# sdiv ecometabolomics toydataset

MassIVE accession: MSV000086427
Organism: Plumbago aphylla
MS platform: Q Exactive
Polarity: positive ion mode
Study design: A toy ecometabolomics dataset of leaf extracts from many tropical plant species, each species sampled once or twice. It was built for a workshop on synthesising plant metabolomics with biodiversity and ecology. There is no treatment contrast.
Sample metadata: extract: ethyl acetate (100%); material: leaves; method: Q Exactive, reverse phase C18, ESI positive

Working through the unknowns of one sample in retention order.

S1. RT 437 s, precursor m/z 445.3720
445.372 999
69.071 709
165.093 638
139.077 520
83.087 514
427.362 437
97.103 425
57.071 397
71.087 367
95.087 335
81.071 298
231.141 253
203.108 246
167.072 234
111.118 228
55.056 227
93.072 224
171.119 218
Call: Ion formula C29H49O3+; adduct and structure open.
Possible structures for C29H48O3 [M+H]+ (probability): CC(=CC(=O)c1c(C)c(O)c(C)c(C)c1O)CCCC(C)CCCC(C)CCCC(C)C 0.06; CC(=CCC1=C(C)C(=O)C2(C)OC2(C)C1=O)CCCC(C)CCCC(C)CCCC(C)C 0.03; Cc1c(C)c2c(c(C=O)c1O)CCC(C)(CCCC(C)CCCC(C)CCCC(C)C)O2 0.03; Cc1cc2c(c(C)c1O)C(=O)CC(C)(CCCC(C)CCCC(C)CCCCC(C)C)O2 (in silico) 0.03; none of these 0.85
Annotated peaks: 55.056 C4H7+; 71.087 C5H11+; 81.071 C6H9+; 83.087 C6H11+; 93.072 C7H9+; 95.087 C7H11+; 97.103 C7H13+; 111.118 C8H15+; 139.077 C8H11O2+; 165.093 C10H13O2+; 167.072 C9H11O3+; 203.108 C13H15O2+; 427.362 C29H47O2+ (loss of H2O); 445.372 C29H49O3+ (precursor)

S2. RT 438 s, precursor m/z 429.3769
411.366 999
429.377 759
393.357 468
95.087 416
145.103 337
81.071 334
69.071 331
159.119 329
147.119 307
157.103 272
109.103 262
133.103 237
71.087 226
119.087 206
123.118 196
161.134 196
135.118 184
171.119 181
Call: C29H49O2+; most likely C29H48O2 as [M+H]+. No structure assigned. Class: Steroids and steroid derivatives.
Possible structures for C29H48O2 [M+H]+ (probability): CCC(CCC(C)C1CCC2C3C(=O)C=C4CC(O)CCC4(C)C3CCC12C)C(C)C 0.14; 6alpha-hydroxystigmast-4-en-3-one, CCC(CCC(C)C1CCC2C3CC(O)C4=CC(=O)CCC4(C)C3CCC12C)C(C)C 0.10; CCC(CCC(C)C1CCC2C3C(C=O)=C4CC(O)CCC4(C)C3CCC12C)C(C)C 0.05; none of these 0.71
Annotated peaks: 69.071 C5H9+; 81.071 C6H9+; 95.087 C7H11+; 109.103 C8H13+; 119.087 C9H11+; 123.118 C9H15+; 135.118 C10H15+; 145.103 C11H13+; 147.119 C11H15+; 157.103 C12H13+; 159.119 C12H15+; 161.134 C12H17+; 411.366 C29H47O+ (loss of H2O); 429.377 C29H49O2+ (precursor)

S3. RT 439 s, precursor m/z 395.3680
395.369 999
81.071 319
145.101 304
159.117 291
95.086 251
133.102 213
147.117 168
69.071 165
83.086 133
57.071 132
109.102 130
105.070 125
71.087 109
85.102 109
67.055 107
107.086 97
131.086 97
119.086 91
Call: C29H47+; most likely C29H50O2 as [M+H-2H2O]+. No structure assigned. Class: Steroids and steroid derivatives.
Annotated peaks: 57.071 C4H9+; 67.055 C5H7+; 69.071 C5H9+; 71.087 C5H11+; 81.071 C6H9+; 83.086 C6H11+; 85.102 C6H13+; 95.086 C7H11+; 105.070 C8H9+; 107.086 C8H11+; 109.102 C8H13+; 119.086 C9H11+; 131.086 C10H11+; 145.101 C11H13+; 147.117 C11H15+; 159.117 C12H15+; 395.369 C29H47+ (precursor)

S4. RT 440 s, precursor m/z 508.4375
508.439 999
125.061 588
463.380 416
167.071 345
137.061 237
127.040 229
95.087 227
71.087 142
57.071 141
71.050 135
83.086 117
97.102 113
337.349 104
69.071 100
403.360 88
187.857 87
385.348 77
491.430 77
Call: Ion formula C31H58NO4+; adduct and structure open. This scan alone may not settle the call.
Annotated peaks: 57.071 C4H9+; 69.071 C5H9+; 71.050 C4H7O+; 71.087 C5H11+; 83.086 C6H11+; 95.087 C7H11+; 97.102 C7H13+; 125.061 C7H9O2+; 127.040 C6H7O3+; 137.061 C8H9O2+; 167.071 C9H11O3+; 337.349 C23H45O+; 403.360 C27H47O2+; 463.380 C29H51O4+ (loss of C2H7N); 508.439 C31H58NO4+ (precursor)

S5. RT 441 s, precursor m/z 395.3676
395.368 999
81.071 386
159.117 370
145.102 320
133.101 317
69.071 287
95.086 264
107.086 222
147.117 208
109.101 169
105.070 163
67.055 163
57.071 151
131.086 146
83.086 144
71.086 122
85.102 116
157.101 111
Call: C29H47+; most likely C29H50O2 as [M+H-2H2O]+. No structure assigned. Class: Steroids and steroid derivatives.
Annotated peaks: 57.071 C4H9+; 67.055 C5H7+; 69.071 C5H9+; 71.086 C5H11+; 81.071 C6H9+; 83.086 C6H11+; 85.102 C6H13+; 95.086 C7H11+; 105.070 C8H9+; 107.086 C8H11+; 109.101 C8H13+; 131.086 C10H11+; 145.102 C11H13+; 147.117 C11H15+; 157.101 C12H13+; 159.117 C12H15+; 395.368 C29H47+ (precursor)

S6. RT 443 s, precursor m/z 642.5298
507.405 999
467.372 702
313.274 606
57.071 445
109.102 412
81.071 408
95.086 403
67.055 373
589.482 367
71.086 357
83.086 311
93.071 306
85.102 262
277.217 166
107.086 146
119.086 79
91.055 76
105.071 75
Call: Tentative composition C37H72NO7+.
Possible structures for C37H68O7 [M+NH4]+ (probability): Annomontacin, CCCCCCCCCCCCC(O)C1CCC(C(O)CCCCCCC(O)CCCCCC(O)CC2=CC(C)OC2=O)O1 0.06; Rollinecin a, CCCCCCCCCCCCC(O)C1CCC(C(O)CCC(O)CCCCCCCCCC(O)CC2=CC(C)OC2=O)O1 0.03; annoglacin B, CCCCCCCCCCCCC(O)C1CCC(C(O)CCCCC(O)CCCCCCCC(O)CC2=CC(C)OC2=O)O1 0.03; none of these 0.88
Annotated peaks: 57.071 C4H9+; 67.055 C5H7+; 71.086 C5H11+; 81.071 C6H9+; 83.086 C6H11+; 85.102 C6H13+; 91.055 C7H7+; 93.071 C7H9+; 95.086 C7H11+; 105.071 C8H9+; 107.086 C8H11+; 109.102 C8H13+; 119.086 C9H11+; 277.217 C18H29O2+; 313.274 C19H37O3+; 467.372 C28H51O5+; 589.482 C37H65O5+ (loss of 2 H2O + NH3)

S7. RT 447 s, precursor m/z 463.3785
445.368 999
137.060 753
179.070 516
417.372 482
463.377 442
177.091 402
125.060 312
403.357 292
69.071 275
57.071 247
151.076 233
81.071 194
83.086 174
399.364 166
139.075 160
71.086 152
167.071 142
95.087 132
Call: C29H51O4+; most likely C29H50O4 as [M+H]+. No structure assigned.
Possible structures for C29H50O4 [M+H]+ (probability): Alpha-Tocospiro A, CC(=O)C1(O)C(C)=C(C)C(=O)C12CCC(C)(CCCC(C)CCCC(C)CCCC(C)C)O2 0.09; CC(=O)C12OC(C)(CCCC(C)CCCC(C)CCCC(C)C)CCC1(O)C(=O)C(C)=C2C 0.04; CC1=C2CCC(C)(CCCC(C)CCCC(C)CCCC(C)C)OC23OC3(C)C(C)(O)C1=O 0.04; CC1=C(C)C(=O)C2(CCC(C)(O)CCCC(C)CCCC(C)CCCC(C)C)OC2(C)C1=O 0.03; none of these 0.80
Annotated peaks: 57.071 C4H9+; 69.071 C5H9+; 71.086 C5H11+; 81.071 C6H9+; 83.086 C6H11+; 95.087 C7H11+; 125.060 C7H9O2+; 137.060 C8H9O2+; 139.075 C8H11O2+; 151.076 C9H11O2+; 167.071 C9H11O3+; 177.091 C11H13O2+; 179.070 C10H11O3+; 399.364 C28H47O+ (loss of CH2O2 + H2O); 403.357 C27H47O2+ (loss of C2H4O2); 417.372 C28H49O2+ (loss of CH2O2); 445.368 C29H49O3+ (loss of H2O); 463.377 C29H51O4+ (precursor)

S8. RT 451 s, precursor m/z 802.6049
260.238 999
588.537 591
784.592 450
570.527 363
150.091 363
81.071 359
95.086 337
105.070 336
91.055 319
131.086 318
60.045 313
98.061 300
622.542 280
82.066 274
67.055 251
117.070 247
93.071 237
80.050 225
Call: Neutral losses: C6H12O6 to 622.542. Low-mass fragments fit 131.086 C10H11+, 117.070 C9H9+, 105.070 C8H9+, 95.086 C7H11+, 93.071 C7H9+, 91.055 C7H7+, 82.066 C5H8N+, 81.071 C6H9+, 80.050 C5H6N+, 67.055 C5H7+, 60.045 C2H6NO+. Possible markers: 91.055 (benzyl or tropylium). No confident formula. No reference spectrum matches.

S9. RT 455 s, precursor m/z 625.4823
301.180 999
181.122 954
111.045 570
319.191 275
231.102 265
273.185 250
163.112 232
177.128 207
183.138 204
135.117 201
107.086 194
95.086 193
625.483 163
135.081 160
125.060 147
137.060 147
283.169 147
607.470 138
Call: Tentative composition C40H65O5+.
Annotated peaks: 95.086 C7H11+; 107.086 C8H11+; 111.045 C6H7O2+; 125.060 C7H9O2+; 135.081 C9H11O+; 135.117 C10H15+; 137.060 C8H9O2+; 163.112 C11H15O+; 177.128 C12H17O+; 181.122 C11H17O2+; 183.138 C11H19O2+; 231.102 C14H15O3+; 273.185 C18H25O2+; 283.169 C19H23O2+; 301.180 C19H25O3+; 319.191 C19H27O4+; 625.483 C40H65O5+ (precursor)

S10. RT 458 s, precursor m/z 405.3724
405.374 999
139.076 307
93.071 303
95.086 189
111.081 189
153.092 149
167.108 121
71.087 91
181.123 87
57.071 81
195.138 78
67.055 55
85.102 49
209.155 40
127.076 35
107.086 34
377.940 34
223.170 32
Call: Formula candidates: C27H49O2+ (score 0.79, explains 97%). Under C27H49O2+: fragments: 223.170 C14H23O2+, 209.155 C13H21O2+, 195.138 C12H19O2+, 181.123 C11H17O2+, 167.108 C10H15O2+, 153.092 C9H13O2+, 139.076 C8H11O2+, 127.076 C7H11O2+, 111.081 C7H11O+, 107.086 C8H11+, 95.086 C7H11+, 93.071 C7H9+, 85.102 C6H13+, 71.087 C5H11+, 67.055 C5H7+, 57.071 C4H9+. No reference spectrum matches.

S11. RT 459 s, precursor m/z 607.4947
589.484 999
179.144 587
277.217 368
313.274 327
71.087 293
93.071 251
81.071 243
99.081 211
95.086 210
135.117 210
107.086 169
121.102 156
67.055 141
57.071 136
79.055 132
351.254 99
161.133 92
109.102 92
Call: Tentative composition C37H67O6+.
Annotated peaks: 57.071 C4H9+; 67.055 C5H7+; 71.087 C5H11+; 79.055 C6H7+; 81.071 C6H9+; 93.071 C7H9+; 95.086 C7H11+; 99.081 C6H11O+; 107.086 C8H11+; 109.102 C8H13+; 121.102 C9H13+; 135.117 C10H15+; 161.133 C12H17+; 179.144 C12H19O+; 277.217 C18H29O2+; 313.274 C19H37O3+; 351.254 C21H35O4+; 589.484 C37H65O5+ (loss of H2O)

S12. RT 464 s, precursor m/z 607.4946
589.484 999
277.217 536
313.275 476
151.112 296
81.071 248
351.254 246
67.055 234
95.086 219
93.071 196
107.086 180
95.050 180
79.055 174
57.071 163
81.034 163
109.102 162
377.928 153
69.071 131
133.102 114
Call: Tentative composition C37H67O6+.
Annotated peaks: 57.071 C4H9+; 67.055 C5H7+; 69.071 C5H9+; 79.055 C6H7+; 81.034 C5H5O+; 81.071 C6H9+; 93.071 C7H9+; 95.050 C6H7O+; 95.086 C7H11+; 107.086 C8H11+; 109.102 C8H13+; 151.112 C10H15O+; 277.217 C18H29O2+; 313.275 C19H37O3+; 351.254 C21H35O4+; 589.484 C37H65O5+ (loss of H2O)

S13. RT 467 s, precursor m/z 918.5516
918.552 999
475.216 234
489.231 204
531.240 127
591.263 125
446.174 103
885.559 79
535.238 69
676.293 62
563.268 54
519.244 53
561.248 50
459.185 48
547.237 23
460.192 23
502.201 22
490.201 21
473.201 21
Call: No confident formula. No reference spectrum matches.

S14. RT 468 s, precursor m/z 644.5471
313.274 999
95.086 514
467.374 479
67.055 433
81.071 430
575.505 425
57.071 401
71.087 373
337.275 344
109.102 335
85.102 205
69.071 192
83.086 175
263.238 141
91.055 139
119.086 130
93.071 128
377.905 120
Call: Tentative composition C37H74NO7+.
Annotated peaks: 57.071 C4H9+; 67.055 C5H7+; 69.071 C5H9+; 71.087 C5H11+; 81.071 C6H9+; 83.086 C6H11+; 85.102 C6H13+; 91.055 C7H7+; 93.071 C7H9+; 95.086 C7H11+; 109.102 C8H13+; 119.086 C9H11+; 263.238 C18H31O+; 313.274 C19H37O3+; 337.275 C21H37O3+

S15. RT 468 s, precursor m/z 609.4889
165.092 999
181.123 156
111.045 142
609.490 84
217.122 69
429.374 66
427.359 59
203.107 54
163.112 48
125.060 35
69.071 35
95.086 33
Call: Tentative composition C40H65O4+.
Annotated peaks: 111.045 C6H7O2+; 163.112 C11H15O+; 165.092 C10H13O2+; 181.123 C11H17O2+; 203.107 C13H15O2+; 217.122 C14H17O2+; 427.359 C29H47O2+; 429.374 C29H49O2+; 609.490 C40H65O4+ (precursor)

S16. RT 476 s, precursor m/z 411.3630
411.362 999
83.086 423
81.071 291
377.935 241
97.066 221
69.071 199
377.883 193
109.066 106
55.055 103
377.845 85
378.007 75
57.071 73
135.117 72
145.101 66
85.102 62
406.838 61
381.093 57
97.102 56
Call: Ion formula C29H47O+; adduct and structure open. This scan alone may not settle the call.
Possible structures for C29H46O [M+H]+ (probability): CCC(CCC(C)C1CCC2C3CC=C4CC(=O)C=CC4(C)C3CCC12C)C(C)C 0.13; Stigmasta-3,5-dien-7-one, CCC(CCC(C)C1CCC2C3C(=O)C=C4C=CCCC4(C)C3CCC12C)C(C)C 0.09; none of these 0.78
Annotated peaks: 55.055 C4H7+; 57.071 C4H9+; 69.071 C5H9+; 81.071 C6H9+; 83.086 C6H11+; 85.102 C6H13+; 97.066 C6H9O+; 97.102 C7H13+; 109.066 C7H9O+; 135.117 C10H15+; 145.101 C11H13+; 411.362 C29H47O+ (precursor)

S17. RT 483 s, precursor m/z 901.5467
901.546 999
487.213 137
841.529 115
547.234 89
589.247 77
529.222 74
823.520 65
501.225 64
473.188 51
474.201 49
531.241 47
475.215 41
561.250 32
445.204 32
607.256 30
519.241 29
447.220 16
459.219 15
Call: C55H73N4O7+; most likely C55H72N4O7 as [M+H]+. No structure assigned. Class: Tetrapyrroles and derivatives.
Annotated peaks: 473.188 C31H25N2O3+; 474.201 C34H24N3+; 501.225 C29H31N3O5+•; 561.250 C34H33N4O4+; 589.247 C35H33N4O5+; 607.256 C35H35N4O6+; 823.520 C53H67N4O4+ (loss of C2H6O3); 841.529 C53H69N4O5+ (loss of C2H4O2); 901.546 C55H73N4O7+ (precursor)

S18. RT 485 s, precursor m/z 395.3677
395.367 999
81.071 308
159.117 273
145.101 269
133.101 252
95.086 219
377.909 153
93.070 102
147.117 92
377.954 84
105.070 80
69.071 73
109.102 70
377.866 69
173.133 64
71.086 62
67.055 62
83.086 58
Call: C29H47+; most likely C29H50O2 as [M+H-2H2O]+. No structure assigned. Class: Steroids and steroid derivatives.
Annotated peaks: 67.055 C5H7+; 69.071 C5H9+; 71.086 C5H11+; 81.071 C6H9+; 83.086 C6H11+; 93.070 C7H9+; 95.086 C7H11+; 105.070 C8H9+; 109.102 C8H13+; 145.101 C11H13+; 147.117 C11H15+; 159.117 C12H15+; 173.133 C13H17+; 395.367 C29H47+ (precursor)

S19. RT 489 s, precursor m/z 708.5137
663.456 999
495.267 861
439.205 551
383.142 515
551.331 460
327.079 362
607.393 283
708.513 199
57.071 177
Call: Neutral losses: C2H7N to 663.456. Low-mass fragments fit 57.071 C4H9+. No confident formula. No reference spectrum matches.

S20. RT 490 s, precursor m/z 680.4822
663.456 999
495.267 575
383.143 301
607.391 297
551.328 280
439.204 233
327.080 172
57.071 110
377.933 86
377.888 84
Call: [M+NH4]+ of C42H63O4P, probably Tris(2,4-di-tert-butylphenyl)phosphate, CC(C)(C)c1ccc(OP(=O)(Oc2ccc(C(C)(C)C)cc2C(C)(C)C)Oc2ccc(C(C)(C)C)cc2C(C)(C)C)c(C(C)(C)C)c1. Class: Organic phosphoric acids and derivatives.
Possible structures for C42H63O4P [M+NH4]+ (probability): Tris(2,4-di-tert-butylphenyl)phosphate, CC(C)(C)c1ccc(OP(=O)(Oc2ccc(C(C)(C)C)cc2C(C)(C)C)Oc2ccc(C(C)(C)C)cc2C(C)(C)C)c(C(C)(C)C)c1 0.82; none of these 0.18
Annotated peaks: 57.071 C4H9+ (*C(C)(C)C); 383.143 C22H24O4P+; 439.204 C26H32O4P+; 495.267 C30H40O4P+; 551.328 C34H48O4P+; 607.391 C38H56O4P+ (loss of C4H11N); 663.456 C42H64O4P+ (loss of NH3)

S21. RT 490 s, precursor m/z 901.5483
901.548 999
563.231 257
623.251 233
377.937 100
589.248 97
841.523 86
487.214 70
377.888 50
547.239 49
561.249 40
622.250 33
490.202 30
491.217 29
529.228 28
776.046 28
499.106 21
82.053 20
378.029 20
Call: C55H73N4O7+; most likely C55H72N4O7 as [M+H]+. No structure assigned. Class: Tetrapyrroles and derivatives.
Possible structures for C55H72N4O7 [M+H]+ (probability): C=CC1=C(C)C2=NC1=CC1=NC(=C(CC)C1=CO)C=c1[nH]c3c(c1C)C(=O)C(O)(C(=O)OC)C=3C1=NC(=C2)C(C)C1CCC(=O)OCC=C(C)CCCC(C)CCCC(C)CCCC(C)C 0.14; C=CC1=C(C)C2=NC1=CC1=NC(=CC3=NC4=C(C5=NC(=C2)C(C)C5CCC(=O)OCC=C(C)CCCC(C)CCCC(C)CCCC(C)C)C(O)(C(=O)OC)OC(=O)C4=C3C)C(CC)=C1C (in silico) 0.04; none of these 0.82
Annotated peaks: 547.239 C33H31N4O4+; 563.231 C33H31N4O5+; 589.248 C35H33N4O5+; 623.251 C35H35N4O7+; 841.523 C54H69N2O6+ (loss of CH4N2O); 901.548 C55H73N4O7+ (precursor)

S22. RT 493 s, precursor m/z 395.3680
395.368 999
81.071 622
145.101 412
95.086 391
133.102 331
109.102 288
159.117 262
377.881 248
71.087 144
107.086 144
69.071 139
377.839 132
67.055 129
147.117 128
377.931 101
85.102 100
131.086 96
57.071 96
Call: C29H47+; most likely C29H50O2 as [M+H-2H2O]+. No structure assigned. Class: Steroids and steroid derivatives.
Annotated peaks: 57.071 C4H9+; 67.055 C5H7+; 69.071 C5H9+; 71.087 C5H11+; 81.071 C6H9+; 85.102 C6H13+; 95.086 C7H11+; 107.086 C8H11+; 109.102 C8H13+; 131.086 C10H11+; 145.101 C11H13+; 147.117 C11H15+; 159.117 C12H15+; 395.368 C29H47+ (precursor)

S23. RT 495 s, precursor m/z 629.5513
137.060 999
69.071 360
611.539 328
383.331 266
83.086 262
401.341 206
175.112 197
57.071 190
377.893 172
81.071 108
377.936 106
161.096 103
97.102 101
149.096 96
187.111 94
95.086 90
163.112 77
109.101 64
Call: Tentative composition C41H73O4+.
Annotated peaks: 57.071 C4H9+; 69.071 C5H9+; 81.071 C6H9+; 83.086 C6H11+; 95.086 C7H11+; 97.102 C7H13+; 109.101 C8H13+; 137.060 C8H9O2+; 149.096 C10H13O+; 161.096 C11H13O+; 163.112 C11H15O+; 175.112 C12H15O+; 187.111 C13H15O+; 383.331 C27H43O+; 401.341 C27H45O2+; 611.539 C41H71O3+ (loss of H2O)

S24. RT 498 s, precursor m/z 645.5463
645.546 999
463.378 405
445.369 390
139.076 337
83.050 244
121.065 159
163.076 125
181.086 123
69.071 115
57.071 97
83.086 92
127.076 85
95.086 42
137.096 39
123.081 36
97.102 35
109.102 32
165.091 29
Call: Tentative composition C41H73O5+.
Annotated peaks: 57.071 C4H9+; 69.071 C5H9+; 83.050 C5H7O+; 83.086 C6H11+; 95.086 C7H11+; 97.102 C7H13+; 109.102 C8H13+; 121.065 C8H9O+; 123.081 C8H11O+; 127.076 C7H11O2+; 137.096 C9H13O+; 139.076 C8H11O2+; 163.076 C10H11O2+; 165.091 C10H13O2+; 181.086 C10H13O3+; 445.369 C29H49O3+; 463.378 C29H51O4+; 645.546 C41H73O5+ (precursor)

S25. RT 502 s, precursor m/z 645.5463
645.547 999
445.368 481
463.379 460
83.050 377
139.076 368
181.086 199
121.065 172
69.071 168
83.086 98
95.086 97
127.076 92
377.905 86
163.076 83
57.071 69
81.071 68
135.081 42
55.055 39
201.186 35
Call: Tentative composition C41H73O5+.
Annotated peaks: 55.055 C4H7+; 57.071 C4H9+; 69.071 C5H9+; 81.071 C6H9+; 83.050 C5H7O+; 83.086 C6H11+; 95.086 C7H11+; 121.065 C8H9O+; 127.076 C7H11O2+; 135.081 C9H11O+; 139.076 C8H11O2+; 163.076 C10H11O2+; 181.086 C10H13O3+; 201.186 C12H25O2+; 445.368 C29H49O3+; 463.379 C29H51O4+; 645.547 C41H73O5+ (precursor)
